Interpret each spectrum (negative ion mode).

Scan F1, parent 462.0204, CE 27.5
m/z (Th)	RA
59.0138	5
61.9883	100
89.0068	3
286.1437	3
Candidate ion formulas, none certain: C16H17ClN3O7S2-, score 0.57.

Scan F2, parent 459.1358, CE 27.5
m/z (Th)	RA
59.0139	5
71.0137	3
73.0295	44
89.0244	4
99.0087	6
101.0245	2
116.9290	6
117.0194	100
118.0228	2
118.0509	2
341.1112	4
Ion formula probably C16H27O15-.
Peak assignments: 59.0139 = C2H3O2-; 73.0295 = C3H5O2-; 89.0244 = C3H5O3-; 99.0087 = C4H3O3-; 117.0194 = C4H5O4-

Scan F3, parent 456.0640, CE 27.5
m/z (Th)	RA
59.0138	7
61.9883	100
By mass alone: 59.0138 C2H3O2-. Candidate ion formulas, none certain: C14H18NO16-, score 0.44; C25H15NO6P-, score 0.42; C15H22NO11S2-, score 0.09.

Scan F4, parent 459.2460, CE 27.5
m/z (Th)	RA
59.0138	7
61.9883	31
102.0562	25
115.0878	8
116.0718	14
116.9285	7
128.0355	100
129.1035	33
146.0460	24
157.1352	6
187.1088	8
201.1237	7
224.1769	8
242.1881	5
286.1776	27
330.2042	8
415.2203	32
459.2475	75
Ion formula probably C20H35N4O8-.
Peak assignments: 59.0138 = C2H3O2-; 102.0562 = C4H8NO2-; 115.0878 = C5H11N2O-; 116.0718 = C5H10NO2-; 128.0355 = C5H6NO3-; 129.1035 = C6H13N2O-; 146.0460 = C5H8NO4-; 157.1352 = C8H17N2O-; 187.1088 = C8H15N2O3-; 224.1769 = C12H22N3O-; 242.1881 = C12H24N3O2-; 286.1776 = C13H24N3O4-; 330.2042 = C15H28N3O5-; 415.2203 = C18H31N4O7- loss of C2H4O; 459.2475 = precursor

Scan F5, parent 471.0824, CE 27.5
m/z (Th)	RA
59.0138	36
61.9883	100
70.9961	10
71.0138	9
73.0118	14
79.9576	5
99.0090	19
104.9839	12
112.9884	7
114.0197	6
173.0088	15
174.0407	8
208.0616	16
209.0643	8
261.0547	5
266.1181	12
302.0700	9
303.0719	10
By mass alone: 114.0197 C4H4NO3-, 99.0090 C4H3O3-, 71.0138 C3H3O2-, 59.0138 C2H3O2-. Candidate ion formulas, none certain: C20H24ClN2O5S2-, score 0.09.

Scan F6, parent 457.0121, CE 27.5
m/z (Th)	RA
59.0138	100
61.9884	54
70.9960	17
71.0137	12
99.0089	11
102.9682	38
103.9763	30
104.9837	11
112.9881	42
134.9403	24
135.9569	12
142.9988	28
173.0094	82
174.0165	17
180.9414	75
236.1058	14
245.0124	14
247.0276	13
By mass alone: 173.0094 C6H5O6-, 142.9988 C5H3O5-, 99.0089 C4H3O3-, 71.0137 C3H3O2-, 59.0138 C2H3O2-.

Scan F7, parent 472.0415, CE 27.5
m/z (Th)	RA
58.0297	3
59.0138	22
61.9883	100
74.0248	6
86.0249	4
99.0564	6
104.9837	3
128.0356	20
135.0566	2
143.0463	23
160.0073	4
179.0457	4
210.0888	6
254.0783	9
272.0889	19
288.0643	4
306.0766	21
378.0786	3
By mass alone: 143.0463 C5H7N2O3-, 128.0356 C5H6NO3-, 99.0564 C4H7N2O-, 74.0248 C2H4NO2-, 59.0138 C2H3O2-.

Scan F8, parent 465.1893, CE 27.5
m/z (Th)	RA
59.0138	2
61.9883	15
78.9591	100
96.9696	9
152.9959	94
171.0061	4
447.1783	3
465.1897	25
Ion formula probably C20H34O10P-. Class: Glycerophospholipids.
Peak assignments: 78.9591 = O3P-; 96.9696 = H2O4P-; 152.9959 = C3H6O5P-; 465.1897 = precursor

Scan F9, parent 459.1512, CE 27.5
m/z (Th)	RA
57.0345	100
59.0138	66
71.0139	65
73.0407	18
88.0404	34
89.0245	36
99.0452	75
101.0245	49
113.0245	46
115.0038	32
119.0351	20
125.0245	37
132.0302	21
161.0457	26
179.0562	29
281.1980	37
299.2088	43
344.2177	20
The ion is C20H27O12-.
Structure candidates for C19H26O10 [M+HCOO]-, most likely first: CC(O)(CC(=O)O)CC(=O)OCC1OC(OCc2ccccc2)C(O)C(O)C1O (21%); something else (79%)
Peak assignments: 57.0345 = C3H5O-; 59.0138 = C2H3O2-; 71.0139 = C3H3O2-; 89.0245 = C3H5O3-; 99.0452 = C5H7O2-; 101.0245 = C4H5O3-; 113.0245 = C5H5O3-; 115.0038 = C4H3O4-; 119.0351 = C4H7O4-; 125.0245 = C6H5O3-; 161.0457 = C6H9O5-; 179.0562 = C6H11O6-

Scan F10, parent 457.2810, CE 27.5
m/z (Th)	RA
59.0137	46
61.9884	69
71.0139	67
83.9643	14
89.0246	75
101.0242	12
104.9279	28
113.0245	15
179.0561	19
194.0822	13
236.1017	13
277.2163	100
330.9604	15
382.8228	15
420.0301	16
By mass alone: 113.0245 C5H5O3-, 101.0242 C4H5O3-, 89.0246 C3H5O3-, 71.0139 C3H3O2-, 59.0137 C2H3O2-. Often a marker: 89.0246 (lactate); isomers are possible.

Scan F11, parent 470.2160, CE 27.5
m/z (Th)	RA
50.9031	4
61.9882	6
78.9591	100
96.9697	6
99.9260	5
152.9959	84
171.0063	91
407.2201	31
Ion formula probably C19H37NO10P-.
Peak assignments: 78.9591 = O3P-; 96.9697 = H2O4P-; 152.9959 = C3H6O5P-; 171.0063 = C3H8O6P-

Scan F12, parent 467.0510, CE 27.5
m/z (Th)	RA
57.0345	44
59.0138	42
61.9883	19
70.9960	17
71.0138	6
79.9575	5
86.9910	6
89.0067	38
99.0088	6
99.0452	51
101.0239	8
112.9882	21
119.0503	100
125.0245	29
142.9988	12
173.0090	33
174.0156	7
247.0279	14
By mass alone: 142.9988 C5H3O5-, 125.0245 C6H5O3-, 99.0452 C5H7O2-, 99.0088 C4H3O3-, 71.0138 C3H3O2-, 59.0138 C2H3O2-, 57.0345 C3H5O-. Candidate ion formulas, none certain: C16H19O14S-, score 0.23.

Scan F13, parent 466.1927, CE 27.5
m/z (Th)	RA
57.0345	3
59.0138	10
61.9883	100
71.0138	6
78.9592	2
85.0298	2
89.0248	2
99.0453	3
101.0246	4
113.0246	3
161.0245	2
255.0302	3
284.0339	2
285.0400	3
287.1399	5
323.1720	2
Candidate ion formulas, none certain: C19H32NO12-, score 0.90. Assuming C19H32NO12-: fragment formulas: 71.0138 C3H3O2-, 59.0138 C2H3O2-.

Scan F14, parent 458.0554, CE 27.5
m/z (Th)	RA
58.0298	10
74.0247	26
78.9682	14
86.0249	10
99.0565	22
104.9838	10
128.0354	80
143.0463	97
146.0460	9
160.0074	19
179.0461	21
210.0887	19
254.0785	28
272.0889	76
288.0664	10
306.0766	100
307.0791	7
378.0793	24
By mass alone: 146.0460 C5H8NO4-, 143.0463 C5H7N2O3-, 128.0354 C5H6NO3-, 99.0565 C4H7N2O-, 86.0249 C3H4NO2-, 74.0247 C2H4NO2-, 58.0298 C2H4NO-. Often a marker: 74.0247 (glycinate); isomers are possible.

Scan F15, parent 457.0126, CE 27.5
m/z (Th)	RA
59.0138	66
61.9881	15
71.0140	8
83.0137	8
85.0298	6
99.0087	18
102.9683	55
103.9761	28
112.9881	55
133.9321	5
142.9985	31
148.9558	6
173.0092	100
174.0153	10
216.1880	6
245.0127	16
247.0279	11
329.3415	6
By mass alone: 173.0092 C6H5O6-, 142.9985 C5H3O5-, 99.0087 C4H3O3-, 85.0298 C4H5O2-, 83.0137 C4H3O2-, 71.0140 C3H3O2-, 59.0138 C2H3O2-. Candidate ion formulas, none certain: C15H13N4O9S2-, score 0.25.

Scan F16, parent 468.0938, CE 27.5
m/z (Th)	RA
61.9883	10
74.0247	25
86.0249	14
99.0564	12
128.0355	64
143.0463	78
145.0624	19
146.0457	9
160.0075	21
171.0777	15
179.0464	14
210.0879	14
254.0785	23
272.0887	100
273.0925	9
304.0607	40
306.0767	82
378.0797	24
By mass alone: 171.0777 C7H11N2O3-, 145.0624 C5H9N2O3-, 143.0463 C5H7N2O3-, 128.0355 C5H6NO3-, 99.0564 C4H7N2O-, 86.0249 C3H4NO2-, 74.0247 C2H4NO2-. Often a marker: 74.0247 (glycinate); isomers are possible. Candidate ion formulas, none certain: C15H22N3O12S-, score 0.09.

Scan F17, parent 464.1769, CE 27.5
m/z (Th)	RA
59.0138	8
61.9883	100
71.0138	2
By mass alone: 59.0138 C2H3O2-. Candidate ion formulas, none certain: C19H30NO12-, score 0.81.

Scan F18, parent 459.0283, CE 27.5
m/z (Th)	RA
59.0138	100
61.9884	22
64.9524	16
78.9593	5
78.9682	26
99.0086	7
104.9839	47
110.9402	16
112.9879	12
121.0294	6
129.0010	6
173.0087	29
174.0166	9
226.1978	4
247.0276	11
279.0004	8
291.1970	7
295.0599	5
By mass alone: 121.0294 C7H5O2-, 99.0086 C4H3O3-, 59.0138 C2H3O2-. Candidate ion formulas, none certain: C15H15N4O9S2-, score 0.31.

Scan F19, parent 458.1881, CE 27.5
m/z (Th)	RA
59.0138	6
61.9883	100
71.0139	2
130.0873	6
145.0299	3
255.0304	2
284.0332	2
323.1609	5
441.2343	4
Candidate ion formulas, none certain: C17H32NO13-, score 0.90. Assuming C17H32NO13-: peaks explained: 130.0873 C6H12NO2-, 59.0138 C2H3O2-.

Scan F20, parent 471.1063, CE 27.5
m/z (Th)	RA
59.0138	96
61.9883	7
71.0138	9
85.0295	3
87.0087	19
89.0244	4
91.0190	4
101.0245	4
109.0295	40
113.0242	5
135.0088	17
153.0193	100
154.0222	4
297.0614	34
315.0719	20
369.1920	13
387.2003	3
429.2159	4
Likely formula C21H24O10 ([M+Cl]-, ion C21H24ClO10-).
Peak assignments: 59.0138 = C2H3O2-; 71.0138 = C3H3O2-; 87.0087 = C3H3O3-; 109.0295 = C6H5O2-; 113.0242 = C5H5O3-; 153.0193 = C7H5O4-; 297.0614 = C13H13O8-; 315.0719 = C13H15O9-

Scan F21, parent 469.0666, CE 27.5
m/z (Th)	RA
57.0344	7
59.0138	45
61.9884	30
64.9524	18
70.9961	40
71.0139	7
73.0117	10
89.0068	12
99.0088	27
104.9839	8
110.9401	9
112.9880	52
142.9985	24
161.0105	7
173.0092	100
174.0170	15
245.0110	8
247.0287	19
By mass alone: 173.0092 C6H5O6-, 142.9985 C5H3O5-, 99.0088 C4H3O3-, 71.0139 C3H3O2-, 59.0138 C2H3O2-, 57.0344 C3H5O-. Candidate ion formulas, none certain: C17H17N4O10S-, score 0.10.

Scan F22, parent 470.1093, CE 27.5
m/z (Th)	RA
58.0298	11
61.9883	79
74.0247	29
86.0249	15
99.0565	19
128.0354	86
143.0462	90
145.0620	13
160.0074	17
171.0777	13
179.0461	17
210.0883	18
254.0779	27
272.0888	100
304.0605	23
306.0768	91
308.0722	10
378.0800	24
By mass alone: 171.0777 C7H11N2O3-, 145.0620 C5H9N2O3-, 143.0462 C5H7N2O3-, 128.0354 C5H6NO3-, 99.0565 C4H7N2O-, 86.0249 C3H4NO2-, 74.0247 C2H4NO2-, 58.0298 C2H4NO-. Often a marker: 74.0247 (glycinate); isomers are possible. Candidate ion formulas, none certain: C15H24N3O12S-, score 0.31.

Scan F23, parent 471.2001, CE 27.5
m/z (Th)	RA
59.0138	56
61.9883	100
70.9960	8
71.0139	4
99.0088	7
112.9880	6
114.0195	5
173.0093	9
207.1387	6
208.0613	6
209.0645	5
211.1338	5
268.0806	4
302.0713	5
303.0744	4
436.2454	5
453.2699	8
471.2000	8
By mass alone: 173.0093 C6H5O6-, 99.0088 C4H3O3-, 59.0138 C2H3O2-.

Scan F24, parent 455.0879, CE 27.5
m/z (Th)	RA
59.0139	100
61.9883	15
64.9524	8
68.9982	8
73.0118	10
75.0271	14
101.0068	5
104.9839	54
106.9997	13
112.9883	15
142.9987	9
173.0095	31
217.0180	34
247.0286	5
By mass alone: 173.0095 C6H5O6-, 142.9987 C5H3O5-, 59.0139 C2H3O2-.

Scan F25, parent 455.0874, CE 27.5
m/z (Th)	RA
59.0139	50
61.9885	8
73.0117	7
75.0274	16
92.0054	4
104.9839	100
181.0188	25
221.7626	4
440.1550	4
By mass alone: 59.0139 C2H3O2-. Candidate ion formulas, none certain: C20H24ClN2O4S2-, score 0.11.

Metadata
Organism listed for the study: Allium macrostemon
Instrument: Q Exactive
Title: Reference metabolome of Allium macrostemon, several tissues, redundant spectra removed
